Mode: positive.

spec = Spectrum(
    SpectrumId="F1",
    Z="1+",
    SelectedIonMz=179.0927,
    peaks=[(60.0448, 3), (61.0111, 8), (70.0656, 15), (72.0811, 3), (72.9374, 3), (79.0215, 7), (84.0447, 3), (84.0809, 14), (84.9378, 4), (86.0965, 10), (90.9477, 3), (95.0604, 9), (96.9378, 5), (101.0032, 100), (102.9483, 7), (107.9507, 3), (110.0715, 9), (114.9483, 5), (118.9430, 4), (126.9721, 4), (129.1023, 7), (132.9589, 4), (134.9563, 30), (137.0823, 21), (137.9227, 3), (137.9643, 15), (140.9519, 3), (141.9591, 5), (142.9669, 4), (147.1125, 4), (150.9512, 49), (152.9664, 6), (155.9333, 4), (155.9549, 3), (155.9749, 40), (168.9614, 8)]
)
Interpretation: The ion is C8H11N4O+. A better scan would help confirm this. Much of the strong signal is not assigned to this ion. RT = 0.6 min

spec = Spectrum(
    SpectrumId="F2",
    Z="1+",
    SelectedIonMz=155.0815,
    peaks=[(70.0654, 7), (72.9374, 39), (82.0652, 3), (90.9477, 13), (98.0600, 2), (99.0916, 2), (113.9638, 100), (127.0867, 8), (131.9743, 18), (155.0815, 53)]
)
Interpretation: The ion is C7H11N2O2+. Much of the strong signal is not assigned to this ion. RT = 0.6 min

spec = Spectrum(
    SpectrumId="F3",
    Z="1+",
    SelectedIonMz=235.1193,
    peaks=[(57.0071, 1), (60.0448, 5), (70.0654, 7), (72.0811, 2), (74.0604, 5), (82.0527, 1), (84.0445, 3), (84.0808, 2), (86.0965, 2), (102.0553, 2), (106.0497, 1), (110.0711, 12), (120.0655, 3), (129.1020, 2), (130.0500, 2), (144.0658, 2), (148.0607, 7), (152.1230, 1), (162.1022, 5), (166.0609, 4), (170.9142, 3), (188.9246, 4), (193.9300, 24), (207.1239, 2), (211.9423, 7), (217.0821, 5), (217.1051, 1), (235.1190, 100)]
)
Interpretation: The ion is C11H15N4O2+. RT = 0.6 min

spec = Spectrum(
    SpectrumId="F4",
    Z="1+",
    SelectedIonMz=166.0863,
    peaks=[(55.0548, 4, "C4H7+"), (56.0500, 12, "C3H6N+"), (57.0579, 13), (60.0561, 30), (69.0340, 4, "C4H5O+ (C5H7NO lost)"), (70.0655, 100, "C4H8N+ (C5H4O2 lost)"), (71.0688, 12), (72.0811, 48), (74.0240, 43, "C2H4NO2+ (C7H8 lost)"), (75.0266, 9), (82.0655, 3), (84.0446, 11, "C4H6NO+ (C5H6O lost)"), (84.0809, 49, "C5H10N+ (C4H2O2 lost)"), (86.0966, 6), (97.0285, 7, "C5H5O2+ (C4H7N lost)"), (101.0710, 2), (102.0550, 10, "C4H8NO2+ (C5H4 lost)"), (105.0679, 5), (110.0714, 5), (112.0758, 3), (112.0872, 6), (114.0733, 6), (116.0707, 15, "C5H10NO2+ (C4H2 lost)"), (120.0808, 84, "C8H10N+ (CH2O2 lost)"), (123.0787, 3), (129.1023, 43), (130.0502, 3), (130.0865, 10), (130.0977, 6), (131.0492, 3), (137.0916, 11), (147.1125, 7), (149.0268, 6), (157.1085, 3), (158.0924, 10), (166.0855, 6, "C9H12NO2+ (precursor)")]
)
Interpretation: Ion C9H12NO2+, likely [M+H]+ of C9H11NO2; structure open. Confidence 0.81. RT = 0.6 min

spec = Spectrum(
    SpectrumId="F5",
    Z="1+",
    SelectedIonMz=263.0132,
    peaks=[(62.9822, 2), (69.0702, 3, "C5H9+"), (70.0655, 24, "C4H8N+"), (72.0811, 3, "C4H10N+"), (82.9448, 2), (84.0445, 9, "C4H6NO+"), (84.0809, 11, "C5H10N+"), (85.0842, 2), (86.0965, 42, "C5H12N+"), (95.0104, 2, "C3H4NaO2+"), (98.0602, 2, "C5H8NO+"), (110.0713, 8), (118.0863, 4, "C5H12NO2+"), (126.9824, 2), (129.1023, 10), (130.0499, 3, "C5H8NO3+"), (130.0864, 3, "C6H12NO2+"), (130.1059, 3), (134.0188, 8), (134.0448, 3, "C4H8NO4+"), (141.9934, 46, "C3H5NNaO2S+"), (142.9482, 2), (144.0090, 14, "C3H7NNaO2S+"), (147.1127, 4), (157.1337, 17), (164.9300, 13), (175.9811, 5, "C3H7NNaO2S2+ (C3H5NO2 lost)"), (176.0659, 2), (199.1079, 2), (217.9920, 2), (219.0715, 4), (226.1551, 2), (233.0874, 2), (244.1660, 9), (245.0770, 2), (263.0132, 100, "C6H12N2NaO4S2+ (precursor)")]
)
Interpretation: [M+Na]+ of C6H12N2O4S2, probably Cystine, NC(CSSCC(N)C(=O)O)C(=O)O. Class: Carboxylic acids and derivatives. Confidence 0.77. RT = 0.6 min.
Candidates for C6H12N2O4S2 [M+Na]+, with the chance of each: Cystine, NC(CSSCC(N)C(=O)O)C(=O)O: 77%; not listed: 23%

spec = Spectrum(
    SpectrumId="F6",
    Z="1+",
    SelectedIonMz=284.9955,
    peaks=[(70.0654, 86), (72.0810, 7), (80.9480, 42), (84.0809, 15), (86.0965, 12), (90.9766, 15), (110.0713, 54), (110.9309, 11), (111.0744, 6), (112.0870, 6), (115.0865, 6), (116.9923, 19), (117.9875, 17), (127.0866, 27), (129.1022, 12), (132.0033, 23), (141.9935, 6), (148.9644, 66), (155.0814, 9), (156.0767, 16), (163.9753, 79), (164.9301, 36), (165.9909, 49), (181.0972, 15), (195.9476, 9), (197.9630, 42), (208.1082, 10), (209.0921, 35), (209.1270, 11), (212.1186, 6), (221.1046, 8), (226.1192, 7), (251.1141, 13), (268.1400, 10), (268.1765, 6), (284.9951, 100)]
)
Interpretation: Fragments with one fitting formula: 84.0809 C5H10N+, 72.0810 C4H10N+, 70.0654 C4H8N+. RT = 0.6 min

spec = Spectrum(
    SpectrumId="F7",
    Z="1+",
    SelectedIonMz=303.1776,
    peaks=[(60.0561, 17), (70.0655, 56, "C4H8N+"), (72.0811, 49, "C4H10N+"), (84.0445, 7, "C4H6NO+"), (84.0809, 27, "C5H10N+"), (86.0602, 5, "C4H8NO+"), (86.0965, 41, "C5H12N+"), (87.0554, 11, "C3H7N2O+"), (87.0999, 4), (101.0710, 19, "C4H9N2O+"), (110.0714, 15, "C5H8N3+"), (112.0869, 17, "C5H10N3+"), (115.0867, 11, "C5H11N2O+"), (116.0706, 17, "C5H10NO2+"), (120.0807, 4, "C8H10N+"), (129.0659, 10, "C5H9N2O2+"), (129.1023, 76, "C6H13N2O+"), (130.0499, 17, "C5H8NO3+"), (130.0863, 18, "C6H12NO2+"), (133.0608, 48, "C4H9N2O3+"), (140.0817, 4, "C6H10N3O+"), (143.1180, 41, "C7H15N2O+"), (147.0765, 32, "C5H11N2O3+"), (147.1128, 21, "C6H15N2O2+"), (150.0138, 4), (156.0762, 5, "C6H10N3O2+"), (157.0972, 9, "C7H13N2O2+"), (157.1087, 6, "C6H13N4O+"), (158.0925, 31, "C6H12N3O2+"), (171.1127, 7, "C8H15N2O2+"), (175.1192, 62, "C6H15N4O2+"), (186.1236, 4, "C8H16N3O2+"), (232.1416, 5), (268.1408, 12, "C11H18N5O3+ (H2O + NH3 lost)"), (286.1514, 13, "C11H20N5O4+ (NH3 lost)"), (303.1768, 100, "C11H23N6O4+ (precursor)")]
)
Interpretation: The ion is C11H23N6O4+. A better scan would help confirm this. Confidence 0.90. RT = 0.6 min

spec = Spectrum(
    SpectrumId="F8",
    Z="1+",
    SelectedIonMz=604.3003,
    peaks=[(55.0547, 2), (70.0654, 100, "C4H8N+"), (72.0811, 43, "C4H10N+"), (84.0443, 2), (84.0809, 5, "C5H10N+"), (86.0601, 2), (86.0965, 6, "C5H12N+"), (98.0600, 4), (102.0549, 2), (116.0706, 23, "C5H10NO2+"), (127.0861, 2), (129.1022, 6, "C6H13N2O+"), (136.0758, 43, "C8H10NO+"), (147.0762, 3), (169.1335, 43, "C9H17N2O+"), (171.0764, 8, "C7H11N2O3+"), (197.1284, 26, "C10H17N2O2+"), (201.1234, 4, "C9H17N2O3+"), (209.0921, 2), (217.1168, 2), (227.1027, 35, "C10H15N2O4+"), (229.1183, 6, "C10H17N2O4+"), (233.1286, 29, "C13H17N2O2+"), (244.1297, 4, "C10H18N3O4+"), (245.1351, 2), (261.1234, 27, "C14H17N2O3+"), (270.1449, 3), (314.1869, 2), (326.1712, 16, "C15H24N3O5+"), (342.1807, 4, "C19H24N3O3+"), (360.1918, 8, "C19H26N3O4+"), (419.1959, 3), (489.2348, 8, "C24H33N4O7+"), (604.2984, 4, "C29H42N5O9+ (precursor)")]
)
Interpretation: [M+H]+ of C29H41N5O9; probably beta-casochemotide-1, CC(C)C(NC(=O)C1CCCN1C(=O)C(N)Cc1ccc(O)cc1)C(=O)NC(CCC(=O)O)C(=O)N1CCCC1C(=O)O or a near isomer. Class: Polypeptides. Confidence 0.76. RT = 0.7 min.
Candidates for C29H41N5O9 [M+H]+, with the chance of each: beta-casochemotide-1, CC(C)C(NC(=O)C1CCCN1C(=O)C(N)Cc1ccc(O)cc1)C(=O)NC(CCC(=O)O)C(=O)N1CCCC1C(=O)O: 76%; not listed: 24%

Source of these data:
Acquired on: Q Exactive
Preparation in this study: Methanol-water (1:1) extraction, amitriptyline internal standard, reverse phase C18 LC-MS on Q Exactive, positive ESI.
Sample metadata: extract: methanol-water (1:1); method: C18 reverse phase, positive ESI, Q Exactive; time: 24 h; treatment: none (BHI only); run type: medium control; setting: anaerobic; medium: diluted BHI
Dataset: Bacteroides thetaiotaomicron
